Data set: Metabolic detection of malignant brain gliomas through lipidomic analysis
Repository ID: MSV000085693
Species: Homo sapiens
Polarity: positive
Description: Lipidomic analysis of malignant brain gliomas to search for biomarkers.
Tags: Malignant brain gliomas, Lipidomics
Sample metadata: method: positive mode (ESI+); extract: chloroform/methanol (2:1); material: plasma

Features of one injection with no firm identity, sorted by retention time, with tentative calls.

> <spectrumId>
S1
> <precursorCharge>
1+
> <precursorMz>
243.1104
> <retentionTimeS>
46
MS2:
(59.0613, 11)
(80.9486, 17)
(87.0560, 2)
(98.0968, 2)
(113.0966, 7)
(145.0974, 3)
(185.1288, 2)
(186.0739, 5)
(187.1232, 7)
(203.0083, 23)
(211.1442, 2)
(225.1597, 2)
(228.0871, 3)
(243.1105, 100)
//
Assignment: Small ions: 145.0974 C6H13N2O2+, 113.0966 C7H13O+, 98.0968 C6H12N+, 87.0560 C3H7N2O+, 59.0613 C2H7N2+.

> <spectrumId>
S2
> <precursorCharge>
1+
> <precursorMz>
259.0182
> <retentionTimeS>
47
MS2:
(59.0613, 16) "C2H7N2+"
(80.9485, 6)
(82.9457, 5)
(84.0063, 7) "CH3NNaO2+"
(85.0113, 40) "C4H5S+"
(92.0170, 18) "C2H6NOS+"
(111.9833, 20) "C2H3NNaOS+"
(112.9911, 12)
(154.9695, 6)
(164.9301, 8)
(198.0022, 51) "C6H9NNaOS2+ loss of CH3NO2"
(198.1858, 7)
(215.0287, 31) "C6H12N2NaOS2+ loss of CO2"
(259.0185, 100) "precursor"
//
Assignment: Likely formula C7H12N2O3S2 ([M+Na]+, ion C7H12N2NaO3S2+). (p = 0.71).
Candidates for C7H12N2O3S2 [M+Na]+, with the chance of each: NC(=O)CSSCC=CCOC(N)=O (in silico) 12%; not listed 88%

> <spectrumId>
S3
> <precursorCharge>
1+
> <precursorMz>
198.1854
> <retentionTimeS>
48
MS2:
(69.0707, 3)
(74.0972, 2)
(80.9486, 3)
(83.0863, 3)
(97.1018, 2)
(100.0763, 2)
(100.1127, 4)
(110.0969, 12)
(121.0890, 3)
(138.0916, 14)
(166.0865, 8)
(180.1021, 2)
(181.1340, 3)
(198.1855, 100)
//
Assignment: Ion formula probably C12H24NO+.

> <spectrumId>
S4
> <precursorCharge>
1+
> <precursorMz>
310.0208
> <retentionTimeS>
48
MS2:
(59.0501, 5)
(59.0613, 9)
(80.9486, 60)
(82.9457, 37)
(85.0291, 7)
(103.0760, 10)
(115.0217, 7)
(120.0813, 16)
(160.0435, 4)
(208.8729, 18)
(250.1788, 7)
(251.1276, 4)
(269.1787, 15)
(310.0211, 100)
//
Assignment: Small ions: 103.0760 C5H11O2+, 85.0291 C4H5O2+.

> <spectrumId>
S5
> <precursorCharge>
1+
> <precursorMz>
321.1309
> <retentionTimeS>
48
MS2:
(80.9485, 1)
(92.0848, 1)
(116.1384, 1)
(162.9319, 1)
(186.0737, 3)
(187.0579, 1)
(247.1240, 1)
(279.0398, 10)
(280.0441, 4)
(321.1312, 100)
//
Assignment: Ion formula probably C15H22NaO6+. Another ion of the same compound would help confirm this.

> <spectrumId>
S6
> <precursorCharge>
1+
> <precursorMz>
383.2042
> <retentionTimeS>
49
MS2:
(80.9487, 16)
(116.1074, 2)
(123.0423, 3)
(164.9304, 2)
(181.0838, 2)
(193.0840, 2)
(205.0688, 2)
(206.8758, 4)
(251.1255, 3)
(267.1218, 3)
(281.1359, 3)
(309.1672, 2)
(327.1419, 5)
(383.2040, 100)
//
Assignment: Ion formula probably C18H32NaO7+.

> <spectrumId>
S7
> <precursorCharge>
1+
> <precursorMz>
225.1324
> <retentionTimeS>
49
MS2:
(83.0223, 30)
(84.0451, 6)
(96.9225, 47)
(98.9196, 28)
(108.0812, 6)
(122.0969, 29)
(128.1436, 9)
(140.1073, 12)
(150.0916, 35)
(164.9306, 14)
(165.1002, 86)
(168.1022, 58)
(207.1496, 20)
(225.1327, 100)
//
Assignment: Small ions: 84.0451 C4H6NO+.

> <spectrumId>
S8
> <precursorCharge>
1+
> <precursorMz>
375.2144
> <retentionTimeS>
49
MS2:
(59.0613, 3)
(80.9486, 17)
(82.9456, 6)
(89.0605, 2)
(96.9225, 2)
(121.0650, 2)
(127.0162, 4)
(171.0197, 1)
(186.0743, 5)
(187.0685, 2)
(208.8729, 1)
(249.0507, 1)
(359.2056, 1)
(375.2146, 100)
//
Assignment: Ion formula probably C20H32NaO5+. A better scan would help confirm this.

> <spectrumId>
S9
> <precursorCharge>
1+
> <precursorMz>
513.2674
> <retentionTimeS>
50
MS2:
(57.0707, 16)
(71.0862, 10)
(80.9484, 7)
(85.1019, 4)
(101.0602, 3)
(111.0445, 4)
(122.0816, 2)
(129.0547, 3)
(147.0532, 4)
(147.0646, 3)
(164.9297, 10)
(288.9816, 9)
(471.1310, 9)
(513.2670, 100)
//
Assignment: Small ions: 122.0816 C4H12NO3+, 111.0445 C6H7O2+, 101.0602 C5H9O2+, 85.1019 C6H13+, 71.0862 C5H11+, 57.0707 C4H9+.

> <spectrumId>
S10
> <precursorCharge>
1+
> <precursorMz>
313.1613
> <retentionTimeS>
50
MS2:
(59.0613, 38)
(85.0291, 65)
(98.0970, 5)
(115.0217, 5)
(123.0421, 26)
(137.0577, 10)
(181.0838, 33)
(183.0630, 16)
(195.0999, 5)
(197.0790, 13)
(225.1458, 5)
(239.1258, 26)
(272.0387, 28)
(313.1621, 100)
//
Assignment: Small ions: 98.0970 C6H12N+, 85.0291 C4H5O2+, 59.0613 C2H7N2+.

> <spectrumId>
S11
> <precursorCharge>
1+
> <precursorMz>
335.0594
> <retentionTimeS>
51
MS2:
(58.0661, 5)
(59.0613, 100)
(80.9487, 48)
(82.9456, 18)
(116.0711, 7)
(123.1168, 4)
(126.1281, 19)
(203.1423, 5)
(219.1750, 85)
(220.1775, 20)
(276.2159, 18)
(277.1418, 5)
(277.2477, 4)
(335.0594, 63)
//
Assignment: Likely inorganic or metal-containing ion. A better scan would help confirm this. (p = 0.78)

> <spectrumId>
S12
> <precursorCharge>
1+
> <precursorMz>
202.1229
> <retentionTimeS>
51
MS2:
(59.0613, 19)
(62.0609, 6) "C2H8NO+"
(98.0970, 4) "C6H12N+"
(102.0920, 17) "C5H12NO+"
(141.1025, 5)
(144.1022, 6)
(174.0916, 49) "C11H12NO+ loss of C2H4"
(175.0952, 3)
(202.1230, 100) "precursor"
//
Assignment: Likely formula C13H15NO ([M+H]+, ion C13H16NO+). Class: Quinolines and derivatives. (p = 0.74).
Candidates for C13H15NO [M+H]+, with the chance of each: 6-ethoxy-2,4-dimethylquinoline, CCOc1ccc2nc(C)cc(C)c2c1 46%; not listed 54%

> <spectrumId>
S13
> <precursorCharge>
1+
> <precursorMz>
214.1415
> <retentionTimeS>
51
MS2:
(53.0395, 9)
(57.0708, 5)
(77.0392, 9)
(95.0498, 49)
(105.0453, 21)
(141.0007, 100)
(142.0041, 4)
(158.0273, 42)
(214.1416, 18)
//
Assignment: The ion is C9H21NNaO3+. Another ion of the same compound would help confirm this. Some main peaks are unassigned, so the spectrum may be mixed.

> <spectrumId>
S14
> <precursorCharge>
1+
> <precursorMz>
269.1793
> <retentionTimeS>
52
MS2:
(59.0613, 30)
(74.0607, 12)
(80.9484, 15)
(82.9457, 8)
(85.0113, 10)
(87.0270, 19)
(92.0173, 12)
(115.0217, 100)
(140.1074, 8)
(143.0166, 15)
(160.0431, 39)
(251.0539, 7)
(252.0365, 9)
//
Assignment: Unknown.

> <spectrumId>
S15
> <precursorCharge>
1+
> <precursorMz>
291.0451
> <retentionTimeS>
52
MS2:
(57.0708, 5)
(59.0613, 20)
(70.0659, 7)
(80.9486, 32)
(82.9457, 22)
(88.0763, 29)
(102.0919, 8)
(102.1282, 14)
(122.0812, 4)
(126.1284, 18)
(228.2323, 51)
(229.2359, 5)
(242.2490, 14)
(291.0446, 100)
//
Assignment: Likely inorganic or metal-containing ion. A better scan would help confirm this. (p = 0.78)
